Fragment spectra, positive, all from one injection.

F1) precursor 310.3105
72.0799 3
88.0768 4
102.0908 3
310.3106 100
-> C20H40NO+; most likely C20H39NO as [M+H]+. No structure assigned. (p = 0.81). tR 567 s.
Peaks: 72.0799: C4H10N+; 102.0908: C5H12NO+; 310.3106: precursor
Possible structures for C20H39NO [M+H]+ (probability): 1-Hexadecanoylpyrrolidine, CCCCCCCCCCCCCCCC(=O)N1CCCC1, p=45%; CC(C)C(=O)N1CC(C(C)C)(C(C)C)C(C(C)C)C1C(C)C, p=3%; something else, p=52%

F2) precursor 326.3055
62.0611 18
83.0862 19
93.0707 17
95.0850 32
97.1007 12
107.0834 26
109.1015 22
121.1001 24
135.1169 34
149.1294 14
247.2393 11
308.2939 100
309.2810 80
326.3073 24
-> Tentatively the lipid NAE 18:1 (C20H39NO2, [M+H]+). (p = 0.52). tR 489 s.
Peaks: 83.0862: C6H11+; 95.0850: C7H11+; 97.1007: C7H13+; 109.1015: C8H13+; 121.1001: C9H13+; 135.1169: C10H15+; 308.2939: C20H38NO+ (H2O lost); 326.3073: precursor

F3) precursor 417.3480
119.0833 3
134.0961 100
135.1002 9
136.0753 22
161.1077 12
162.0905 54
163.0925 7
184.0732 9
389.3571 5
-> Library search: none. Candidate ion formulas, none certain: C26H45N2O2+ (score 0.73, explains 67%). The first would be C26H44N2O2 as [M+H]+. Assuming C26H45N2O2+: main product ions: 162.0905 C10H12NO+, 161.1077 C10H13N2+, 136.0753 C8H10NO+, 134.0961 C9H12N+. tR 511 s.

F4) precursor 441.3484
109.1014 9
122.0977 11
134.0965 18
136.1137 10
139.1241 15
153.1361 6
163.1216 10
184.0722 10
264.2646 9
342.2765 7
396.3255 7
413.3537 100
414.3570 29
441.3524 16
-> Ion formula probably C28H45N2O2+. (p = 0.57). tR 494 s.
Peaks: 109.1014: C8H13+; 134.0965: C9H12N+; 163.1216: C10H15N2+; 342.2765: C23H36NO+ (C5H9NO lost); 396.3255: C27H42NO+ (CH3NO lost); 413.3537: C27H45N2O+ (CO lost)

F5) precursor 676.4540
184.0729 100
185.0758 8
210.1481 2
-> C35H67NO9P+; most likely C35H66NO9P as [M+H]+. No structure assigned. Class: Glycerophospholipids. A better scan would help confirm this. (p = 0.80). tR 487 s.
Peaks: 184.0729: C5H15NO4P+

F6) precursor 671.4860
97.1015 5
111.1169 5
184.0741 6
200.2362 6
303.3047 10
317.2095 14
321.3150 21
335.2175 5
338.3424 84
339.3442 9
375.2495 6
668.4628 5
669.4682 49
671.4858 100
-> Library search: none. No confident formula. Small ions: 111.1169 C8H15+, 97.1015 C7H13+. tR 585 s.

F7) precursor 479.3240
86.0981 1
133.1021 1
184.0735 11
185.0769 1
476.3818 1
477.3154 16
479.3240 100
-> Ion formula probably C23H48N2O6P+. tR 479 s.

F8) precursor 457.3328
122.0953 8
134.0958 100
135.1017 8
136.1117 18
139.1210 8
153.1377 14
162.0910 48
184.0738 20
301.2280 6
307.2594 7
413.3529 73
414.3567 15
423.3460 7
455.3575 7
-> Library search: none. No confident formula. Small ions: 153.1377 C9H17N2+, 136.1117 C9H14N+, 134.0958 C9H12N+, 122.0953 C8H12N+. tR 493 s.

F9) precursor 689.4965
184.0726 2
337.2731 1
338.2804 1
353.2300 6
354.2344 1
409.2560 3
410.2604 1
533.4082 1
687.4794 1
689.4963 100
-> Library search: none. Candidate ion formulas, none certain: C39H70NaO8+ (score 0.19, explains 93%). tR 575 s.

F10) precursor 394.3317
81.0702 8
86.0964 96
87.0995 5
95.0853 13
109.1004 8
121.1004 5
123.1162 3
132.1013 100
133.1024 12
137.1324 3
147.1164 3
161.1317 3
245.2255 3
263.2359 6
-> Tentatively the lipid FA 18:2 amide of leucine (C24H43NO3, [M+H]+). (p = 0.51). tR 514 s.
Peaks: 81.0702: C6H9+; 86.0964: C5H12N+; 95.0853: C7H11+; 109.1004: C8H13+; 121.1004: C9H13+; 132.1013: C6H14NO2+; 263.2359: C18H31O+

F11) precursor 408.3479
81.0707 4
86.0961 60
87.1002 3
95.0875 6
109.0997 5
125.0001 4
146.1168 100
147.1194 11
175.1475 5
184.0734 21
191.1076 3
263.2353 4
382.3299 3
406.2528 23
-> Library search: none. Candidate ion formulas, none certain: C25H46NO3+ (score 0.54, explains 43%). The first would be C25H45NO3 as [M+H]+. Assuming C25H46NO3+: fragments: 175.1475 C13H19+, 146.1168 C7H16NO2+, 86.0961 C5H12N+. tR 550 s.

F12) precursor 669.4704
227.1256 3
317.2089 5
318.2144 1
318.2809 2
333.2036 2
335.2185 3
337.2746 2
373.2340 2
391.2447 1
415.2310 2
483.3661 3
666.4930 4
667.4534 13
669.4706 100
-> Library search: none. No confident formula. tR 571 s.

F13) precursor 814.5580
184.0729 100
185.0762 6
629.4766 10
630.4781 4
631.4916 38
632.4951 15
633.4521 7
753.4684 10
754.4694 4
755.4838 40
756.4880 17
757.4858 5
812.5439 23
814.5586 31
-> Tentatively the lipid PC 36:4;O2 (C44H80NO10P, [M+H]+). (p = 0.61). tR 542 s.
Peaks: 184.0729: C5H15NO4P+; 631.4916: C39H67O6+; 755.4838: C41H72O10P+ (C3H9N lost); 814.5586: precursor

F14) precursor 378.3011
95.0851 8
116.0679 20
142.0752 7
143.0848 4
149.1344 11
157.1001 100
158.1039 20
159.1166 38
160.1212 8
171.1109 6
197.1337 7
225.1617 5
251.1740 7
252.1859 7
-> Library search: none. Candidate ion formulas, none certain: C23H40NO3+ (score 0.58, explains 41%). The first would be C23H39NO3 as [M+H]+. Assuming C23H40NO3+: assigned ions: 159.1166 C12H15+, 157.1001 C12H13+, 143.0848 C11H11+, 95.0851 C7H11+. tR 499 s.

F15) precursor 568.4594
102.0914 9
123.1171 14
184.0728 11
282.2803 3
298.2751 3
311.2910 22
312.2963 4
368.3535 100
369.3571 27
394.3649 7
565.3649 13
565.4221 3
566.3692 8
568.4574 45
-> Ion formula probably C33H62NO6+. A better scan would help confirm this. tR 524 s.

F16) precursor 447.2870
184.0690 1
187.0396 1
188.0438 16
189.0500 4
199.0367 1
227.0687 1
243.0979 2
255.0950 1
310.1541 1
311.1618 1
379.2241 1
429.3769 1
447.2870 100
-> C28H40NaO3+; most likely C28H40O3 as [M+Na]+. No structure assigned. Class: Prenol lipids. (p = 0.81). tR 566 s.
Peaks: 188.0438: C9H9NaO3+•; 227.0687: C14H11O3+; 243.0979: C13H16NaO3+; 447.2870: precursor
Possible structures for C28H40O3 [M+Na]+ (probability): COC1=CC(=O)C(C)=C(CC=C(C)CCC=C(C)CCC=C(C)CCC=C(C)C)C1=O, p=26%; something else, p=74%

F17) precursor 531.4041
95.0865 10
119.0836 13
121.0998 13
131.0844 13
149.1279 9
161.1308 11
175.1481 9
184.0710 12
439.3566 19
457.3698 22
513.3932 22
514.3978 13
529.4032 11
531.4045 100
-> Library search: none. No confident formula. Losses from the precursor: H2O to 513.3932. Small ions: 149.1279 C6H17N2O2+, 131.0844 C10H11+. tR 548 s.

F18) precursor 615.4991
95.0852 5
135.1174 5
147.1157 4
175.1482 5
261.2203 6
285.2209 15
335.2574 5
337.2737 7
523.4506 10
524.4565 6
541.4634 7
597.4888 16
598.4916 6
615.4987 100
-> Ion formula probably C39H67O5+. (p = 0.83). tR 545 s.
Peaks: 95.0852: C7H11+; 147.1157: C11H15+; 175.1482: C13H19+; 261.2203: C18H29O+; 285.2209: C20H29O+; 335.2574: C21H35O3+; 337.2737: C21H37O3+; 523.4506: C36H59O2+ (C3H8O3 lost); 524.4565: C36H60O2+•; 597.4888: C39H65O4+ (H2O lost); 615.4987: precursor

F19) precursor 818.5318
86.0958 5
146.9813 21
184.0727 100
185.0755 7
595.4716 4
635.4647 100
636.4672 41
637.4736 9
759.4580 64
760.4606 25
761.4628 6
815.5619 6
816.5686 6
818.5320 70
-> Ion formula probably C44H78NNaO9P+. (p = 0.83). tR 536 s.
Peaks: 86.0958: C5H12N+; 146.9813: C2H5NaO4P+; 759.4580: C41H69NaO9P+ (C3H9N lost); 818.5320: precursor

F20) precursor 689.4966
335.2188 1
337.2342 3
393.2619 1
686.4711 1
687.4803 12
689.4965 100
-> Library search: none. Candidate ion formulas, none certain: C39H70NaO8+ (score 0.36, explains 100%). tR 534 s.

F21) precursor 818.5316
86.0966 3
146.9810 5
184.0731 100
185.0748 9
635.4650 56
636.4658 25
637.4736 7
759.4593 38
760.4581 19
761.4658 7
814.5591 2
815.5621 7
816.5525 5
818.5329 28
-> Ion formula probably C44H78NNaO9P+. (p = 0.83). tR 572 s.
Peaks: 146.9810: C2H5NaO4P+; 759.4593: C41H69NaO9P+ (C3H9N lost); 818.5329: precursor

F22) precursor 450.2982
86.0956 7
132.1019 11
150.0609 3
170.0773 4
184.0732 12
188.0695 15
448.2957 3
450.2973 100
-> Tentatively the lipid LPC 14:0 (C22H46NO7P, [M+H-H2O]+). (p = 0.56). tR 515 s.
Peaks: 86.0956: C5H12N+; 132.1019: C6H14NO2+; 184.0732: C5H15NO4P+; 188.0695: C11H10NO2+

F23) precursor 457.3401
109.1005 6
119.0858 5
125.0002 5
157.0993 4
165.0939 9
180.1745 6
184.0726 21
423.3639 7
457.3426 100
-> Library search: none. No confident formula. Small ions: 119.0858 C9H11+, 109.1005 C8H13+. tR 511 s.

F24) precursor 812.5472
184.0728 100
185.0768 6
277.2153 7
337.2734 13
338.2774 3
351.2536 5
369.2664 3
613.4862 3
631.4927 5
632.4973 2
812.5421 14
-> Ion formula probably C44H79NO10P+. Class: Glycerophospholipids. (p = 0.70). tR 539 s.
Peaks: 184.0728: C5H15NO4P+; 277.2153: C18H29O2+; 337.2734: C21H37O3+; 351.2536: C21H35O4+; 631.4927: C39H67O6+

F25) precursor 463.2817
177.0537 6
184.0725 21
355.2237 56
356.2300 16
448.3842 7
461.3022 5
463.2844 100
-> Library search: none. Candidate ion formulas, none certain: C23H44O7P+ (score 0.35, explains 79%). tR 541 s.

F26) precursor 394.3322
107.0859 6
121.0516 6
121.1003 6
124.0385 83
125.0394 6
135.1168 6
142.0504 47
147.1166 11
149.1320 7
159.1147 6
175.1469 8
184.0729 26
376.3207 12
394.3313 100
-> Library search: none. No confident formula. Losses from the precursor: H2O to 376.3207. Small ions: 149.1320 C11H17+, 147.1166 C11H15+, 142.0504 C6H8NO3+, 135.1168 C10H15+, 121.1003 C9H13+, 107.0859 C8H11+. tR 552 s.

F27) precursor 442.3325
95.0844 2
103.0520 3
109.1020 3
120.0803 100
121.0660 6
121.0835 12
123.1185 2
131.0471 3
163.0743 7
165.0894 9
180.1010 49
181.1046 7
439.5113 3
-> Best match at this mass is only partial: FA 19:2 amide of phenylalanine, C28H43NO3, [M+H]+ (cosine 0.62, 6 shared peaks). No confident formula. Small ions: 120.0803 C8H10N+. Possible markers: 120.0803 (phenylalanine immonium). tR 547 s.

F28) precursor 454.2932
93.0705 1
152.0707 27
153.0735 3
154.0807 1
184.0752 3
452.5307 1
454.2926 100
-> C26H41NNaO4+; most likely C26H41NO4 as [M+Na]+. No structure assigned. This ion alone may not settle the call. (p = 0.79). tR 530 s.
Peaks: 152.0707: C8H10NO2+; 184.0752: C12H10NO+; 454.2926: precursor

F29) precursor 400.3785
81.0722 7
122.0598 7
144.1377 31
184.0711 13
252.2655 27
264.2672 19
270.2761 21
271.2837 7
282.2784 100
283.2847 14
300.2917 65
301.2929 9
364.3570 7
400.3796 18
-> Ion formula probably C24H50NO3+. A better scan would help confirm this. tR 489 s.

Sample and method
Source given for the study: food metagenome
Acquired on: maXis
Study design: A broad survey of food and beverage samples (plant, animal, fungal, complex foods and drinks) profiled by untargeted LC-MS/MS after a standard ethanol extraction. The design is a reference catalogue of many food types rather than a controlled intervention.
Sample metadata: food category: food_source_plant; extract: ethanol-water (19:1); setting: solid material, frozen; material: Grain_mixture_only_brewing; method: C18 reverse phase UHPLC, ESI positive, Bruker maXis impact HD
Project: GFOP - Food - Beverage - Data set 1
Keywords: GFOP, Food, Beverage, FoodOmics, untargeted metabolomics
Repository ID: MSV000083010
